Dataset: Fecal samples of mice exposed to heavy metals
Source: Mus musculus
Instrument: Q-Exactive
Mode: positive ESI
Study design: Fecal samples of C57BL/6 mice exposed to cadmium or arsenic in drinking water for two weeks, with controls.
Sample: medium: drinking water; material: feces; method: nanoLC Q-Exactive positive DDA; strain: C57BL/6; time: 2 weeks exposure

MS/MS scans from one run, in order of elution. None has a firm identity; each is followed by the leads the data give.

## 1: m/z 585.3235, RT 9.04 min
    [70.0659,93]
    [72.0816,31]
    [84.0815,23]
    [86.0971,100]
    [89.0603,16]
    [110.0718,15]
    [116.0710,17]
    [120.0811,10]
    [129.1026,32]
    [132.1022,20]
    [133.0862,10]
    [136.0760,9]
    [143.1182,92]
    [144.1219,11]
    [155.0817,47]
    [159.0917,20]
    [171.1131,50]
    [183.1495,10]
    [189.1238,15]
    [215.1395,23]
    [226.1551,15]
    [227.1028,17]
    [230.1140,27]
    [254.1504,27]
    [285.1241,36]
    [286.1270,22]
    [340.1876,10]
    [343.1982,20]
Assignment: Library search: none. No confident formula. Small ions: 159.0917 C10H11N2+, 120.0811 C8H10N+, 116.0710 C5H10NO2+, 89.0603 C4H9O2+, 86.0971 C5H12N+, 84.0815 C5H10N+, 72.0816 C4H10N+, 70.0659 C4H8N+. Commonly read as 159.0917 (tryptophan immonium), 89.0603 (polyethylene glycol unit), 86.0971 (leucine or isoleucine immonium), though other structures fit.

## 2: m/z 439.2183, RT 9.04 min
    [70.0659,53] C4H8N+
    [72.0816,40] C4H10N+
    [74.0608,6] C3H8NO+
    [84.0451,12] C4H6NO+
    [84.0814,73] C5H10N+
    [86.0971,100] C5H12N+
    [88.0399,9] C3H6NO2+
    [89.0602,6] C4H9O2+
    [102.0555,8] C4H8NO2+
    [110.0718,25] C5H8N3+
    [116.0710,29] C5H10NO2+
    [120.0811,36] C8H10N+
    [129.1025,68] C6H13N2O+
    [130.0865,46] C6H12NO2+
    [134.0969,7] C9H12N+
    [136.0760,12] C8H10NO+
    [147.1130,53] C6H15N2O2+
    [152.0345,17] C7H6NO3+
    [156.0767,7] C6H10N3O2+
    [159.0766,14] C6H11N2O3+
    [180.0294,45] C8H6NO4+
    [183.1495,12] C10H19N2O+
    [201.1239,9] C9H17N2O3+
    [211.1446,15] C11H19N2O2+
    [213.1238,6] C10H17N2O3+
    [260.1976,10] C12H26N3O3+
    [265.1188,17]
    [275.1038,9]
Assignment: Best ion formula, uncertain: C18H32N4NaO7+. This ion alone may not settle the call. (p = 0.67)

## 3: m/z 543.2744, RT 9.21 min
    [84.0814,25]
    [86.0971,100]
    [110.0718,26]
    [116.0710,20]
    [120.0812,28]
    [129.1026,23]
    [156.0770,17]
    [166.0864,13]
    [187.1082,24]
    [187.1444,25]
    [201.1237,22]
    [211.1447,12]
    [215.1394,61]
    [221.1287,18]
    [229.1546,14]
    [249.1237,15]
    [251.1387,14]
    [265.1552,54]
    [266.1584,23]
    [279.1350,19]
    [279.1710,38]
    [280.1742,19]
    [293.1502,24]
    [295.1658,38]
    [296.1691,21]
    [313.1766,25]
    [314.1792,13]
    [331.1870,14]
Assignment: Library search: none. Ranked ion formulas (unconfirmed): C26H43N2O8S+, score 0.15. Small ions: 156.0770 C6H10N3O2+, 120.0812 C8H10N+, 116.0710 C5H10NO2+, 86.0971 C5H12N+, 84.0814 C5H10N+. Commonly read as 120.0812 (phenylalanine immonium), 86.0971 (leucine or isoleucine immonium), 84.0814 (lysine or pipecolate immonium), though other structures fit.

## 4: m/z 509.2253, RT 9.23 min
    [71.0693,8]
    [72.0816,67] C4H10N+
    [84.0815,19] C5H10N+
    [86.0971,100] C5H12N+
    [89.0604,9] C4H9O2+
    [110.0718,19] C5H8N3+
    [116.0711,11] C5H10NO2+
    [120.0812,73] C8H10N+
    [129.1026,18] C6H13N2O+
    [136.0760,16] C8H10NO+
    [156.0770,9] C6H10N3O2+
    [166.0865,15] C9H12NO2+
    [187.1082,22] C8H15N2O3+
    [187.1444,11] C9H19N2O2+
    [201.1239,46] C9H17N2O3+
    [202.1273,9]
    [215.1034,19] C9H15N2O4+
    [215.1390,11] C10H19N2O3+
    [217.0819,18] C8H13N2O5+
    [227.0665,14] C9H11N2O5+
    [229.1186,10] C10H17N2O4+
    [245.0771,38] C9H13N2O6+
    [265.1553,12] C14H21N2O3+
    [279.1348,22] C14H19N2O4+
    [280.1376,30]
    [281.1399,10]
    [297.1127,9] C18H17O4+
    [298.1142,10] C10H20NO9+
Assignment: Ion C23H33N4O9+, likely [M+H]+ of C23H32N4O9; structure open. (p = 0.87).
Candidates for C23H32N4O9 [M+H]+, with the chance of each: CC(C)C(NC(=O)C(CC(=O)O)NC(=O)C(N)CCC(=O)O)C(=O)NC(Cc1ccccc1)C(=O)O (in silico) (0.17); not listed (0.83)

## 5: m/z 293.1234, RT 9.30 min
    [70.0659,4]
    [84.0815,7]
    [85.0291,15] C4H5O2+
    [87.0447,100] C4H7O2+
    [103.0395,48] C4H7O3+
Assignment: Best ion formula, uncertain: C12H21O8+. (p = 0.63)

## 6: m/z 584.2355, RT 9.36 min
    [70.0659,13] C4H8N+
    [72.0816,8] C4H10N+
    [84.0815,8] C5H10N+
    [86.0971,15] C5H12N+
    [110.0718,5] C5H8N3+
    [116.0710,5] C5H10NO2+
    [120.0811,4] C8H10N+
    [129.1026,6] C6H13N2O+
    [130.0654,8] C9H8N+
    [132.0811,7] C9H10N+
    [136.0759,8] C8H10NO+
    [159.0918,100] C10H11N2+
    [251.1031,24] C12H15N2O4+
    [289.1188,23] C15H17N2O4+
Assignment: Best ion formula, uncertain: C28H34N5O9+. (p = 0.59)

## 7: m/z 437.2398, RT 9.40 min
    [70.0659,25] C4H8N+
    [72.0816,38] C4H10N+
    [74.0608,43] C3H8NO+
    [84.0451,7] C4H6NO+
    [84.0814,59] C5H10N+
    [86.0971,100] C5H12N+
    [110.0717,15] C5H8N3+
    [116.0710,12] C5H10NO2+
    [120.0812,30] C8H10N+
    [129.1025,12] C6H13N2O+
    [130.0865,34] C6H12NO2+
    [132.1022,7] C6H14NO2+
    [143.1181,37] C7H15N2O+
    [157.0760,8] C10H9N2+
    [166.0623,9] C7H8N3O2+
    [166.0864,35] C9H12NO2+
    [171.1132,20] C8H15N2O2+
    [177.1025,7] C10H13N2O+
    [187.1446,9] C9H19N2O2+
    [201.1238,7] C9H17N2O3+
    [215.1390,6] C10H19N2O3+
    [221.1288,7] C12H17N2O2+
    [228.1140,9] C13H14N3O+
    [249.1237,11] C13H17N2O3+
    [256.1082,21]
    [267.1343,15] C13H19N2O4+
    [277.1191,6] C14H17N2O4+
    [308.2226,59] C18H30NO3+
Assignment: Ion C21H33N4O6+, likely [M+H]+ of C21H32N4O6; structure open. This scan alone may not settle the call. (p = 0.90)

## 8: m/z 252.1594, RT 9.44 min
    [84.0815,4] C5H10N+
    [114.0667,21]
    [163.0392,4]
    [206.1544,34] C13H20NO+
    [234.1159,3]
    [234.1491,62] C14H20NO2+
    [252.1596,100] C14H22NO3+ precursor
Assignment: Ion C14H22NO3+, likely [M+H]+ of C14H21NO3; structure open. (p = 0.88).
Candidates for C14H21NO3 [M+H]+, with the chance of each: CC(C)CC(NCCc1ccc(O)cc1)C(=O)O (0.10); 8-(5-hydroxy-6-methyl-2-pyridinyl)octanoic acid, Cc1nc(CCCCCCCC(=O)O)ccc1O (0.06); 2-[(2-hydroxy-2-phenylethyl)amino]-4-methylpentanoic acid, CC(C)CC(NCC(O)c1ccccc1)C(=O)O (0.05); not listed (0.79)

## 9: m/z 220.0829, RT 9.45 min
    [84.0815,2]
    [134.0717,1] C7H8N3+
    [159.0669,2] C8H7N4+
    [159.1174,1]
    [160.0508,1] C8H6N3O+
    [164.0569,2] C6H6N5O+
    [167.1069,1]
    [173.1489,16]
    [174.1551,3]
    [175.0619,3] C8H7N4O+
    [177.0774,3] C8H9N4O+
    [178.0730,3] C7H8N5O+
    [185.0462,4] C9H5N4O+
    [187.1465,4]
    [188.1540,2]
    [192.0883,10] C8H10N5O+
    [193.0722,1] C8H9N4O2+
    [202.0727,13] C9H8N5O+
    [203.0567,1] C9H7N4O2+
    [220.0831,100] C9H10N5O2+ precursor
Assignment: Ion C9H10N5O2+, likely [M+H]+ of C9H9N5O2; structure open. (p = 0.94).
Candidates for C9H9N5O2 [M+H]+, with the chance of each: 2-amino-6-propanoyl-3H-pteridin-4-one, CCC(=O)c1cnc2nc(N)[nH]c(=O)c2n1 (0.30); 2-amino-7-propanoyl-3H-pteridin-4-one, CCC(=O)c1cnc2c(=O)[nH]c(N)nc2n1 (0.04); Nc1nc2n[nH]c(CC#CCO)c2c(=O)[nH]1 (0.04); 2-amino-6-[(E)-prop-1-enyl]-3,8-dihydropteridine-4,7-dione, CC=Cc1nc2c(=O)[nH]c(N)nc2[nH]c1=O (0.04); not listed (0.58)

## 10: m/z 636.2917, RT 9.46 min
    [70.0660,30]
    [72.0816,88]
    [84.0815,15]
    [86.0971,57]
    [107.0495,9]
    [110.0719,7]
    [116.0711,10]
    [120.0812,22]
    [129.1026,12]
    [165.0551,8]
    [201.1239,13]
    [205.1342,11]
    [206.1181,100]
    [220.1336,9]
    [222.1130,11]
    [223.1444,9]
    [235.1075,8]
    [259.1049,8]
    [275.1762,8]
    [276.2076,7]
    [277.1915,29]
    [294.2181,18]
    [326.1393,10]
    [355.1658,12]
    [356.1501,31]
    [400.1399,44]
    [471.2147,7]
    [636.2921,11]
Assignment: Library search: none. Ranked ion formulas (unconfirmed): C34H42N3O9+, score 0.10. Small ions: 120.0812 C8H10N+, 116.0711 C5H10NO2+, 86.0971 C5H12N+, 84.0815 C5H10N+, 72.0816 C4H10N+, 70.0660 C4H8N+. Commonly read as 120.0812 (phenylalanine immonium), 86.0971 (leucine or isoleucine immonium), 84.0815 (lysine or pipecolate immonium), though other structures fit.

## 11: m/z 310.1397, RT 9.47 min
    [70.0674,5]
    [84.0830,27]
    [86.0986,5]
    [87.0462,18]
    [103.0411,10]
    [110.0734,7]
    [120.0449,11] C7H6NO+
    [124.0398,7] C6H6NO2+
    [127.0870,10] C6H11N2O+
    [128.0710,4] C6H10NO2+
    [137.0350,9] C6H5N2O2+
    [138.0388,6]
    [138.0551,5] C7H8NO2+
    [146.0273,24]
    [156.0772,6] C6H10N3O2+
    [158.1179,6] C8H16NO2+
    [173.0926,12] C7H13N2O3+
    [182.0454,32] C8H8NO4+
    [188.0721,4] C11H10NO2+
    [247.1082,100] C13H15N2O3+
    [292.1549,5]
Assignment: Best ion formula, uncertain: C14H20N3O5+. (p = 0.66)

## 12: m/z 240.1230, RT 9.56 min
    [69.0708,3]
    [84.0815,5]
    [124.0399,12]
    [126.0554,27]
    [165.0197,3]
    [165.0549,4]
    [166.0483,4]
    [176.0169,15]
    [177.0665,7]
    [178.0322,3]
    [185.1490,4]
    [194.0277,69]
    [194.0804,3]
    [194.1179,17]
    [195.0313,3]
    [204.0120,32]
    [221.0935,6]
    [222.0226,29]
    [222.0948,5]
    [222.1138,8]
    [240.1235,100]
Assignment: Composition C12H18NO4+; not identified further. This scan alone may not settle the call.

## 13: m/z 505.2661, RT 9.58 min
    [70.0659,91] C4H8N+
    [72.0816,6] C4H10N+
    [84.0815,9] C5H10N+
    [86.0971,36] C5H12N+
    [102.0556,4] C4H8NO2+
    [104.0534,5]
    [116.0711,6] C5H10NO2+
    [118.1230,5] C6H16NO+
    [120.0812,16] C8H10N+
    [159.1131,4] C7H15N2O2+
    [180.1024,20] C10H14NO2+
    [183.1497,8] C10H19N2O+
    [229.1550,100] C11H21N2O3+
    [231.1134,9] C13H15N2O2+
    [233.0959,5]
    [249.1239,18] C13H17N2O3+
Assignment: Best ion formula, uncertain: C25H37N4O7+. (p = 0.81)

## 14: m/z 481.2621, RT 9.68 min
    [70.0660,4] C4H8N+
    [72.0816,3] C4H10N+
    [84.0451,1] C4H6NO+
    [84.0815,4] C5H10N+
    [86.0972,13] C5H12N+
    [110.0719,2] C5H8N3+
    [116.0711,2] C5H10NO2+
    [120.0812,4] C8H10N+
    [124.0762,1] C7H10NO+
    [129.1026,1] C6H13N2O+
    [130.0866,1] C6H12NO2+
    [136.0757,1] C8H10NO+
    [138.0553,1] C7H8NO2+
    [139.0506,1] C6H7N2O2+
    [156.0770,2] C6H10N3O2+
    [159.0919,1] C10H11N2+
    [166.0865,2] C9H12NO2+
    [180.1023,11] C10H14NO2+
    [181.0500,1]
    [188.0710,1] C11H10NO2+
    [189.0879,1] C7H13N2O4+
    [201.1238,1] C9H17N2O3+
    [205.0979,2] C11H13N2O2+
    [265.1090,4] C14H17O5+
    [303.1709,2] C15H24N2NaO3+
    [336.1916,2]
    [436.2837,1]
    [481.2632,100] C21H38N4NaO7+ precursor
Assignment: Best ion formula, uncertain: C21H38N4NaO7+. This ion alone may not settle the call. (p = 0.71)

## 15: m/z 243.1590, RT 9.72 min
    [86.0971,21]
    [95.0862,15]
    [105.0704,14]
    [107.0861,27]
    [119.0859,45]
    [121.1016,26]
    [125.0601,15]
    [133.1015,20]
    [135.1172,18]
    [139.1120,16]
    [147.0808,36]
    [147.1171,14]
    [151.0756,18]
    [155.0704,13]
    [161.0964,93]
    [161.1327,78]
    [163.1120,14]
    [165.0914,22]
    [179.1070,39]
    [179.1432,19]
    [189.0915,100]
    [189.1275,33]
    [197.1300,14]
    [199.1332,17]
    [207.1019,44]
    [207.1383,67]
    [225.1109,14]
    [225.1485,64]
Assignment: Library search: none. No confident formula. Precursor loses H2O to 225.1485, 2 H2O to 207.1383, 3 H2O to 189.1275, CH2O2 + H2O to 179.1432. Small ions: 135.1172 C10H15+, 121.1016 C9H13+, 107.0861 C8H11+, 95.0862 C7H11+, 86.0971 C5H12N+. Commonly read as 86.0971 (leucine or isoleucine immonium), though other structures fit.
